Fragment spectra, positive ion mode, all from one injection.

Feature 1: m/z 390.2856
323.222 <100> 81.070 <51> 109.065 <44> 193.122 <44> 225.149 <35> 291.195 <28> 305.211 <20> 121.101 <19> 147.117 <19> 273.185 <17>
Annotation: C20H40NO6+; most likely C20H36O6 as [M+NH4]+. No structure assigned. Confidence 0.89. Elutes at 7.6 min.
Fragment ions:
  81.070: C6H9+
  109.065: C7H9O+
  121.101: C9H13+
  147.117: C11H15+
  193.122: C12H17O2+
  273.185: C18H25O2+
  291.195: C18H27O3+
  305.211: C19H29O3+
  323.222: C19H31O4+

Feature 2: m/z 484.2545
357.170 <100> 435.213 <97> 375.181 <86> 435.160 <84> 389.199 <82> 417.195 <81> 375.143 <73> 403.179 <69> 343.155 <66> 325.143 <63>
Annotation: The ion is C24H38NO9+. A better scan would help confirm this. Elutes at 8.2 min.

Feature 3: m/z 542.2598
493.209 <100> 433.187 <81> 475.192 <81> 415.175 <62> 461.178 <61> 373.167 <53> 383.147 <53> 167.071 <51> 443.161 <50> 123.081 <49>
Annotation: Ion formula probably C26H40NO11+. Confidence 0.81. Elutes at 8.1 min.
Fragment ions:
  167.071: C9H11O3+
  415.175: C23H27O7+
  433.187: C23H29O8+
  493.209: C25H33O10+

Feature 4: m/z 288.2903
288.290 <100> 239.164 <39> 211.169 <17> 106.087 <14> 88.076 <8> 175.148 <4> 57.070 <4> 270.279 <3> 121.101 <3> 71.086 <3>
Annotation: The ion is C17H38NO2+. Elutes at 8.2 min.

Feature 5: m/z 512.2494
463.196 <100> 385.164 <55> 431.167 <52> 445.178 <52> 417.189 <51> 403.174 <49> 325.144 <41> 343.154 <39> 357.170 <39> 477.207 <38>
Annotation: The ion is C25H38NO10+. Elutes at 8.1 min.

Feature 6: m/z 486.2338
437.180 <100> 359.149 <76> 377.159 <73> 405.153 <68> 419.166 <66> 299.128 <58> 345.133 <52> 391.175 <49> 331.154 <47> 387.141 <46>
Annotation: C23H36NO10+; most likely C23H32O10 as [M+NH4]+. No structure assigned. Elutes at 7.7 min.

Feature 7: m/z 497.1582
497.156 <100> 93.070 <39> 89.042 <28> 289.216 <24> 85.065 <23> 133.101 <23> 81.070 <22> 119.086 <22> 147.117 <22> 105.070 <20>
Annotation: Low-mass fragments fit 147.117 C11H15+, 133.101 C10H13+, 119.086 C9H11+, 105.070 C8H9+, 93.070 C7H9+, 85.065 C5H9O+, 81.070 C6H9+. No confident formula. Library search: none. Elutes at 7.8 min.

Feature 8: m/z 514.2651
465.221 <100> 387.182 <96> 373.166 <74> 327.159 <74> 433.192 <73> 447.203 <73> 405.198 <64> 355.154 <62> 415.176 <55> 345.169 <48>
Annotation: Ion formula probably C25H40NO10+. This ion alone may not settle the call. Elutes at 8.2 min.

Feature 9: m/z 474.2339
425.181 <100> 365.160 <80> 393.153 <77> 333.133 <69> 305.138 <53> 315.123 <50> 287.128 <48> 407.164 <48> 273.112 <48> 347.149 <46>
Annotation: Ion formula probably C22H36NO10+. Confidence 0.69. Elutes at 8.0 min.
Fragment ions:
  347.149: C19H23O6+
  365.160: C19H25O7+
  393.153: C20H25O8+
  425.181: C21H29O9+

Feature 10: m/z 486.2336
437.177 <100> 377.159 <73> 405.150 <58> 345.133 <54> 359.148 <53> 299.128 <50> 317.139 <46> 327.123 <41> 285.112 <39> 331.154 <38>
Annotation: The ion is C23H36NO10+. Elutes at 8.1 min.

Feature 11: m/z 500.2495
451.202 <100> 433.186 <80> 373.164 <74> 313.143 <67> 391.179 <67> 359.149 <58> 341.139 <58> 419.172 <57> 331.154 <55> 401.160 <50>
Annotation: Ion formula probably C24H38NO10+. Some main peaks are unassigned, so the spectrum may be mixed. Elutes at 7.9 min.

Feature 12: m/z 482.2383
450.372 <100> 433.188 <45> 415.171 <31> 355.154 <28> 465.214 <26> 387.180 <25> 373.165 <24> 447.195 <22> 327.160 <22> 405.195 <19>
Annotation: The ion is C24H36NO9+. A better scan would help confirm this. Elutes at 7.8 min.

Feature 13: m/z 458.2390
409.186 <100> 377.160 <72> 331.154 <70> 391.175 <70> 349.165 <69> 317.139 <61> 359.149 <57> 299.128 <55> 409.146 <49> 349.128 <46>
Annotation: Likely calcium adduct ion: CaC17H39N4O6Na+. Confidence 0.77. Elutes at 7.9 min.

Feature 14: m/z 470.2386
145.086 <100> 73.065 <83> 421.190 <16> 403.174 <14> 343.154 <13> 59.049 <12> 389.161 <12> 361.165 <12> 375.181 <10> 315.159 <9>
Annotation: C23H36NO9+; most likely C23H32O9 as [M+NH4]+. No structure assigned. Confidence 0.86. Elutes at 7.9 min.
Fragment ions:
  59.049: C3H7O+
  73.065: C4H9O+
  145.086: C7H13O3+
  343.154: C20H23O5+
  361.165: C20H25O6+
  375.181: C21H27O6+
  389.161: C21H25O7+
  403.174: C22H27O7+

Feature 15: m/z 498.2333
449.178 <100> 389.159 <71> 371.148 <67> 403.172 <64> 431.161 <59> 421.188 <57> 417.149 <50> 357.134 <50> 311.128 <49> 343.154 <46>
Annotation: C24H36NO10+; most likely C24H32O10 as [M+NH4]+. No structure assigned. Elutes at 7.6 min.

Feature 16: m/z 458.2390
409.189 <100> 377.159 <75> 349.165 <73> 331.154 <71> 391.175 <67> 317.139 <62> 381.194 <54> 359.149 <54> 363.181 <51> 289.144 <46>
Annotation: The ion is C22H36NO9+. Confidence 0.91. Elutes at 8.1 min.
Fragment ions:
  331.154: C19H23O5+
  349.165: C19H25O6+
  359.149: C20H23O6+
  363.181: C20H27O6+
  377.159: C20H25O7+
  391.175: C21H27O7+

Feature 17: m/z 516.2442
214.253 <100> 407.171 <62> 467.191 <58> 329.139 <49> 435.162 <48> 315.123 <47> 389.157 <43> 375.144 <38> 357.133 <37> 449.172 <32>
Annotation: No confident formula. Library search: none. Elutes at 8.0 min.

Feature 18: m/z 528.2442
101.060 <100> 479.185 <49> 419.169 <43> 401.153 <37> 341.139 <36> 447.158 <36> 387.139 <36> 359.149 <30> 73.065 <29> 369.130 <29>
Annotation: Low-mass fragments fit 101.060 C5H9O2+, 73.065 C4H9O+. No confident formula. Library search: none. Elutes at 8.0 min.

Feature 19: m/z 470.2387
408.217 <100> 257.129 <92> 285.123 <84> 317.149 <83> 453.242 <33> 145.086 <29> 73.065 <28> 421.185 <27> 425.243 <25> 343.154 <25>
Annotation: Ion formula probably C23H36NO9+. A better scan would help confirm this. Elutes at 8.0 min.

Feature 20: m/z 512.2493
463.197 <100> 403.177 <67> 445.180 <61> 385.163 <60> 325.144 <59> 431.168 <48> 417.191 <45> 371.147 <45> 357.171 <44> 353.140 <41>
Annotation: The ion is C25H38NO10+. Elutes at 8.0 min.

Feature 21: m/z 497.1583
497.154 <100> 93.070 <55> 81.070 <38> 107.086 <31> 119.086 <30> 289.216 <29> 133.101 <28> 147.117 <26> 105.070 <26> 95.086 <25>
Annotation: Low-mass fragments fit 147.117 C11H15+, 133.101 C10H13+, 119.086 C9H11+, 107.086 C8H11+, 105.070 C8H9+, 95.086 C7H11+, 93.070 C7H9+, 81.070 C6H9+. No confident formula. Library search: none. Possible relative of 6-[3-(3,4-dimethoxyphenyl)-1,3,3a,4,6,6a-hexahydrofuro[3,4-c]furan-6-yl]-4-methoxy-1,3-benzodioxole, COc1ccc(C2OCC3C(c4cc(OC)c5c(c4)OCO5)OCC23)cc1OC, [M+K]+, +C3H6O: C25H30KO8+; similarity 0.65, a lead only. Elutes at 7.9 min.

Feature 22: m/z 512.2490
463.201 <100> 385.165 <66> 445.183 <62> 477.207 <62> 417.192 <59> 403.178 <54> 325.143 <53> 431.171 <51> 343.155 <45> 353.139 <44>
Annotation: The ion is C25H38NO10+. A better scan would help confirm this. Elutes at 7.8 min.

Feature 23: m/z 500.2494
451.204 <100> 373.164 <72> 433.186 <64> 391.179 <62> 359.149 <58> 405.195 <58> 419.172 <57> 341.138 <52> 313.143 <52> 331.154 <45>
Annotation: Ion formula probably C24H38NO10+. Some main peaks are unassigned, so the spectrum may be mixed. Elutes at 7.8 min.

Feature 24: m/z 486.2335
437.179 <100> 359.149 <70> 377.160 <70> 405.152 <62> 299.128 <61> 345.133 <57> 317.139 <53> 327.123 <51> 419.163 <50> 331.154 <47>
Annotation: C23H36NO10+; most likely C23H32O10 as [M+NH4]+. No structure assigned. Elutes at 7.8 min.

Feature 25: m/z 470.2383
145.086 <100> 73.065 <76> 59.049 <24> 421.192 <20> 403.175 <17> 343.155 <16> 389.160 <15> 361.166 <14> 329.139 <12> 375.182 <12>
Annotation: C23H36NO9+; most likely C23H32O9 as [M+NH4]+. No structure assigned. Confidence 0.85. Elutes at 7.7 min.
Fragment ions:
  59.049: C3H7O+
  73.065: C4H9O+
  145.086: C7H13O3+
  343.155: C20H23O5+
  361.166: C20H25O6+
  389.160: C21H25O7+
  403.175: C22H27O7+

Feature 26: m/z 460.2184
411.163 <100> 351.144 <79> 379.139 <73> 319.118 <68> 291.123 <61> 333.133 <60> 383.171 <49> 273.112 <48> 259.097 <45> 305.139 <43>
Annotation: The ion is C21H34NO10+. Confidence 0.96. Elutes at 7.6 min.
Fragment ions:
  333.133: C18H21O6+
  351.144: C18H23O7+
  379.139: C19H23O8+
  383.171: C19H27O8+

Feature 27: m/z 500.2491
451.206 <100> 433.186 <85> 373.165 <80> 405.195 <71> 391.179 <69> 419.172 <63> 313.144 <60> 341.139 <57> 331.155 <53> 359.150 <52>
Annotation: Ion formula probably C24H38NO10+. Some main peaks are unassigned, so the spectrum may be mixed. Elutes at 7.7 min.

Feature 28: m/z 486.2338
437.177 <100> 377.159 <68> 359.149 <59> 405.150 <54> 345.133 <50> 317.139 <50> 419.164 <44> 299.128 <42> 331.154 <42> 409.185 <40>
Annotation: The ion is C23H36NO10+. Elutes at 8.0 min.

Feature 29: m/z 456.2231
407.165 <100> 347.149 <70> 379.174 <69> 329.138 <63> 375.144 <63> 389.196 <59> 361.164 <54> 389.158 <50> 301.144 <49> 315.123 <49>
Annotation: C22H34NO9+; most likely C22H30O9 as [M+NH4]+. No structure assigned. Confidence 0.97. Elutes at 8.0 min.
Fragment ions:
  329.138: C19H21O5+
  347.149: C19H23O6+
  361.164: C20H25O6+
  375.144: C20H23O7+
  379.174: C20H27O7+

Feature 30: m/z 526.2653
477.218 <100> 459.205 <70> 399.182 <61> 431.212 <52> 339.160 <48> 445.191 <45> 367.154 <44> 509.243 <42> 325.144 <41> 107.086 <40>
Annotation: The ion is C26H40NO10+. A better scan would help confirm this. Elutes at 8.1 min.

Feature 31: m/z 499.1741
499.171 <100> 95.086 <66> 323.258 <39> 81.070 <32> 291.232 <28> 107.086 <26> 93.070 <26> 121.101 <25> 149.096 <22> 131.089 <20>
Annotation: Low-mass fragments fit 149.096 C10H13O+, 121.101 C9H13+, 107.086 C8H11+, 95.086 C7H11+, 93.070 C7H9+, 81.070 C6H9+. No confident formula. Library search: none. Elutes at 8.2 min.

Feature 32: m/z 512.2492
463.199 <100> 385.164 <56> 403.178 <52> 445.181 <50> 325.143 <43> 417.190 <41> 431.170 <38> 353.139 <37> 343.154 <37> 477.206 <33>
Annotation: The ion is C25H38NO10+. Elutes at 7.9 min.

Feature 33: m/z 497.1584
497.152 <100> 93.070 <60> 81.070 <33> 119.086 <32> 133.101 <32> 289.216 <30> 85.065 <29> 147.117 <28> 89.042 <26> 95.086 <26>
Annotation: Low-mass fragments fit 147.117 C11H15+, 133.101 C10H13+, 119.086 C9H11+, 95.086 C7H11+, 93.070 C7H9+, 85.065 C5H9O+, 81.070 C6H9+. No confident formula. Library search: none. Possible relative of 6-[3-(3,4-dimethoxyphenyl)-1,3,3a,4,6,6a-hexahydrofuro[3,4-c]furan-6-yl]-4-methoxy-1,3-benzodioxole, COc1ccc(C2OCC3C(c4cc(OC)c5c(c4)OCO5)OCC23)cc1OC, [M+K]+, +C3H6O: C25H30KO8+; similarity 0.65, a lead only. Elutes at 8.0 min.

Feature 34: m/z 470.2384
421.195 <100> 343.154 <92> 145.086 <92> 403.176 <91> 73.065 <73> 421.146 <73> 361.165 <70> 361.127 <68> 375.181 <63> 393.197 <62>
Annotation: The ion is C23H36NO9+. Elutes at 7.6 min.

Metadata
Listed for the study as a whole: environmental samples, Synechococcus
Instrument: Q Exactive
Method: positive mode, Q Exactive, MS2 DDA
Material: marine DOM extract with 45 ug/mL algae extract added
Title: DOM LCMS Interlab Ring Trial - Lab 2
Repository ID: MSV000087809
